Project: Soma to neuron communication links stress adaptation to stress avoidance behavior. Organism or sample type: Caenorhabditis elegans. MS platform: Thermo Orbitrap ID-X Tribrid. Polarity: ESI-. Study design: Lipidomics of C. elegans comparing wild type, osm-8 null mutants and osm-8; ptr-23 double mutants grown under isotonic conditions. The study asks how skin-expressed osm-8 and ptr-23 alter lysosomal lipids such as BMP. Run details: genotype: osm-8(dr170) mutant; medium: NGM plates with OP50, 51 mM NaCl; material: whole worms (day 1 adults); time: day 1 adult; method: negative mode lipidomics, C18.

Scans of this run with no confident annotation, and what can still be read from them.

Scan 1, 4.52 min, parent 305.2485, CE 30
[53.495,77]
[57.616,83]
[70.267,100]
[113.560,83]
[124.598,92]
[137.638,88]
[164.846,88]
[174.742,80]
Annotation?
Composition C20H33O2-; not identified further. A better scan would help confirm this. Much of the strong signal is not assigned to this ion.

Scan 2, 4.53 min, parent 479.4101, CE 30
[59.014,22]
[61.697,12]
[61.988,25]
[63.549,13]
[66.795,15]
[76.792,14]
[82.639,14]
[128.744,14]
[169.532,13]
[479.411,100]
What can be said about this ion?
Best ion formula, uncertain: C30H55O4-. Another ion of the same compound would help confirm this. The spectrum may be mixed.

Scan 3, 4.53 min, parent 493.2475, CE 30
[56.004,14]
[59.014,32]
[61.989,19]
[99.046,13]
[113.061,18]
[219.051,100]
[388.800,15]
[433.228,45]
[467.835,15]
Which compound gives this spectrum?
Mass differences fit C2H4O2 to 433.228. Formula: undetermined. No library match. The spectrum may be mixed.

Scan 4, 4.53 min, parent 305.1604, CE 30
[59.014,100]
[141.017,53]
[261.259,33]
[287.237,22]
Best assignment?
Best ion formula, uncertain: C14H25O7-. A better scan would help confirm this. The spectrum may be mixed.

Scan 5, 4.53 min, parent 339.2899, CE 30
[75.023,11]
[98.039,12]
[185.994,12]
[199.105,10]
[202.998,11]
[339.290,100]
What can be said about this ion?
Best ion formula, uncertain: C21H39O3-. A better scan would help confirm this.

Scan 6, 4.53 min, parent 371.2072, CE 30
[59.014,100] [C2H3O2-]
[69.512,18]
[87.009,50] [C3H3O3-]
[123.495,22]
[135.783,21]
[149.109,23]
Annotation?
Composition C19H31O7-; not identified further. The spectrum may be mixed.

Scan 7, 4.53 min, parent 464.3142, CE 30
[59.014,12] [C2H3O2-]
[61.988,14]
[78.959,39] [O3P-]
[93.120,7]
[140.011,100] [C2H7NO4P-]
[196.039,10]
[293.072,16]
[294.072,24]
[405.276,87] [C21H42O5P- loss of C2H5NO]
[423.288,9] [C21H44O6P- loss of C2H3N]
Best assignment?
Best ion formula, uncertain: C23H47NO6P-.

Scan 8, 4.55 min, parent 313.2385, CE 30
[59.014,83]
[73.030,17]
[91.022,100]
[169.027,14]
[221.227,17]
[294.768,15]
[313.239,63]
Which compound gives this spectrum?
Best ion formula, uncertain: C18H33O4-. A better scan would help confirm this. The spectrum may be mixed.
